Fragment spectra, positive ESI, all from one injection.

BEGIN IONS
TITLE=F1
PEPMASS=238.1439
178.122 100 C11H16NO+ (C2H4O2 lost)
238.142 21 C13H20NO3+ precursor
179.126 18
136.112 13 C9H14N+
109.064 11 C7H9O+
148.076 7 C9H10NO+ (C4H10O2 lost)
137.096 5 C9H13O+
150.126 4
END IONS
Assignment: Likely formula C13H19NO3 ([M+H]+, ion C13H20NO3+). Elutes at 260 s.

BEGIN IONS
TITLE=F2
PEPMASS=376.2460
376.245 100 C20H35NNaO4+ precursor
264.120 25 C12H19NNaO4+
182.116 9
316.223 9 C18H31NNaO2+ (C2H4O2 lost)
265.122 5
END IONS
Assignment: Composition C20H35NNaO4+; not identified further. This scan alone may not settle the call. Elutes at 405 s.

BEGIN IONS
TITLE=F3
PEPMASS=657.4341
323.185 100 C18H27O5+
267.121 99 C14H19O5+
415.173 33 C23H27O7+
219.173 26 C15H23O+
268.126 24
324.188 23
163.111 23 C11H15O+
527.297 22 C31H43O7+
471.240 15 C27H35O7+
433.182 14 C23H29O8+
149.060 13 C9H9O2+
416.181 12
161.079 10
472.243 8
END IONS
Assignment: Tentatively CC(C)(C)c1cc(CCC(=O)OCC(CO)(CO)COC(=O)CCc2cc(C(C)(C)C)c(O)c(C(C)(C)C)c2)cc(C(C)(C)C)c1O (C39H60O8, [M+H]+). Class: Benzene and substituted derivatives. Elutes at 439 s.
Ranked candidates for C39H60O8 [M+H]+: CC(C)(C)c1cc(CCC(=O)OCC(CO)(CO)COC(=O)CCc2cc(C(C)(C)C)c(O)c(C(C)(C)C)c2)cc(C(C)(C)C)c1O: 0.65; CC(C)(C)c1cc(CCC(=O)OCC(C)(COC(=O)CCc2cc(C(C)(C)C)c(O)c(C(C)(C)C)c2)C(O)O)cc(C(C)(C)C)c1O: 0.07; something else: 0.28

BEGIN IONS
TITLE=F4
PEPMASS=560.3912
560.390 100 C31H55NNaO6+ precursor
448.265 23 C23H39NNaO6+
236.127 16
558.377 11
449.264 11
197.080 8
336.143 6 C15H23NNaO6+
446.254 5 C23H37NNaO6+
501.373 5
237.130 4
199.094 3 C8H16NaO4+
451.220 3
388.248 3 C21H35NNaO4+
END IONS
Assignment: Likely formula C31H55NO6 ([M+Na]+, ion C31H55NNaO6+). This scan alone may not settle the call. Elutes at 497 s.

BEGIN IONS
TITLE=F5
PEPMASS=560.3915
560.390 100 C31H55NNaO6+ precursor
448.265 31 C23H39NNaO6+
236.129 16 C13H18NO3+
558.375 13
336.143 11 C15H23NNaO6+
446.251 9 C23H37NNaO6+
199.097 8 C10H15O4+
500.364 8
449.270 7
181.085 7
276.122 6
388.247 6 C21H35NNaO4+
238.133 5
208.133 5 C12H18NO2+
END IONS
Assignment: Likely formula C31H55NO6 ([M+Na]+, ion C31H55NNaO6+). This scan alone may not settle the call. Elutes at 497 s.

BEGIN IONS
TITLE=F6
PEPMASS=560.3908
560.391 100 C31H55NNaO6+ precursor
558.375 30
448.266 26 C23H39NNaO6+
446.252 19 C23H37NNaO6+
236.127 18
501.374 11
388.244 10 C21H35NNaO4+
254.136 10
500.369 8 C29H51NNaO4+ (C2H4O2 lost)
447.255 8
197.079 8
334.126 7 C15H21NNaO6+
221.080 6 C12H13O4+
181.124 6
END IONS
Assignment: Likely formula C31H55NO6 ([M+Na]+, ion C31H55NNaO6+). This scan alone may not settle the call. Elutes at 499 s.

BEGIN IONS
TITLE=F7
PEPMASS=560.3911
560.392 100 C31H55NNaO6+ precursor
500.370 24 C29H51NNaO4+ (C2H4O2 lost)
236.126 20
388.246 17 C21H35NNaO4+
254.137 17
448.266 13 C23H39NNaO6+
501.373 10
305.170 9 C16H26NaO4+
558.378 7
190.123 6 C12H16NO+
252.123 6 C13H18NO4+
234.108 5 C11H17NNaO3+
255.141 4
389.249 4
END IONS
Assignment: Likely formula C31H55NO6 ([M+Na]+, ion C31H55NNaO6+). Elutes at 502 s.

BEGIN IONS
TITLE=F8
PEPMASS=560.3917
560.392 100 C31H55NNaO6+ precursor
500.371 20 C29H51NNaO4+ (C2H4O2 lost)
236.127 18
448.265 17 C23H39NNaO6+
388.244 11 C21H35NNaO4+
449.269 6
501.375 5
336.141 5 C15H23NNaO6+
254.138 5
237.130 4
190.122 4 C12H16NO+
305.175 4 C18H25O4+
218.116 4 C11H17NNaO2+
216.099 4 C11H15NNaO2+
END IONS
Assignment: Likely formula C31H55NO6 ([M+Na]+, ion C31H55NNaO6+). Elutes at 503 s.

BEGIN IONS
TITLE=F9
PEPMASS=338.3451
338.341 100 C22H44NO+ precursor
321.315 53 C22H41O+ (NH3 lost)
303.305 40 C22H39+ (H2O + NH3 lost)
135.117 40 C10H15+
149.132 37 C11H17+
163.148 29 C12H19+
107.086 24 C8H11+
121.101 24 C9H13+
111.079 23 C7H11O+
114.091 23 C6H12NO+
109.101 22 C8H13+
128.107 18 C7H14NO+
97.101 18 C7H13+
111.116 18 C8H15+
END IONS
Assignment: Probably FA 22:1 amide, C22H43NO, as [M+H]+. Elutes at 516 s.

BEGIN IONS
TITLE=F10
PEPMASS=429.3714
165.091 100 C10H13O2+
429.372 39 C29H49O2+ precursor
205.122 25 C13H17O2+
166.093 16
219.135 15
191.105 13
163.112 13 C11H15O+
177.090 12 C11H13O2+
177.126 8 C12H17O+
175.111 8 C12H15O+
303.232 7 C20H31O2+
203.141 7
247.170 6 C16H23O2+
345.272 6
END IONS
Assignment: Likely formula C29H48O2 ([M+H]+, ion C29H49O2+). Elutes at 553 s.
Ranked candidates for C29H48O2 [M+H]+: Cc1c(C)c2c(c(C)c1O)CCC(C)(C=CCC(C)CCCC(C)CCCC(C)C)O2: 0.29; C=C(C)C(CCC(C)CCCC(C)C)CCC1(C)CCc2c(C)c(O)c(C)c(C)c2O1: 0.08; something else: 0.63

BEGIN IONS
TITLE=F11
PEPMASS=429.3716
165.091 100 C10H13O2+
429.370 31 C29H49O2+ precursor
163.110 21 C11H15O+
191.105 17 C12H15O2+
177.090 17 C11H13O2+
205.122 15 C13H17O2+
166.095 10
219.136 10
175.111 8 C12H15O+
149.097 7 C10H13O+
187.112 7 C13H15O+
427.337 7
233.152 6 C15H21O2+
201.128 6 C14H17O+
END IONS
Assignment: Likely formula C29H48O2 ([M+H]+, ion C29H49O2+). Class: Prenol lipids. Elutes at 556 s.
Ranked candidates for C29H48O2 [M+H]+: C=C(C)CCCC(C)CCCC(C)CCCC1(C)CCc2c(C)c(O)c(C)c(C)c2O1: 0.30; C=C(C)C(CCC(C)CCCC(C)C)CCC1(C)CCc2c(C)c(O)c(C)c(C)c2O1: 0.03; something else: 0.67

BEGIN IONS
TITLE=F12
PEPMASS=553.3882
313.180 100 C15H30NaO3S+
553.392 40 C30H58NaO5S+ precursor
314.183 19
315.181 7
263.198 4
END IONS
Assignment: Likely formula C30H58O5S ([M+Na]+, ion C30H58NaO5S+). Elutes at 557 s.
Ranked candidates for C30H58O5S [M+Na]+: Didodecyl 3,3'-sulphinylbispropionate, CCCCCCCCCCCCOC(=O)CC[S+]([O-])CCC(=O)OCCCCCCCCCCCC: 0.37; something else: 0.63

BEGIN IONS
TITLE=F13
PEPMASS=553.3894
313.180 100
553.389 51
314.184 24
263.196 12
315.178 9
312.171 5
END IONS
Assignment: Likely formula C30H58O5S ([M+Na]+, ion C30H58NaO5S+). Elutes at 560 s.
Ranked candidates for C30H58O5S [M+Na]+: Didodecyl 3,3'-sulphinylbispropionate, CCCCCCCCCCCCOC(=O)CC[S+]([O-])CCC(=O)OCCCCCCCCCCCC: 0.37; something else: 0.63

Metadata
Sample origin: Solanum umbelliferum
Mass spectrometer: maXis
This injection: material: leaf; method: maXis QTOF, C18, positive mode
Title: 3D Nightshade MaXis
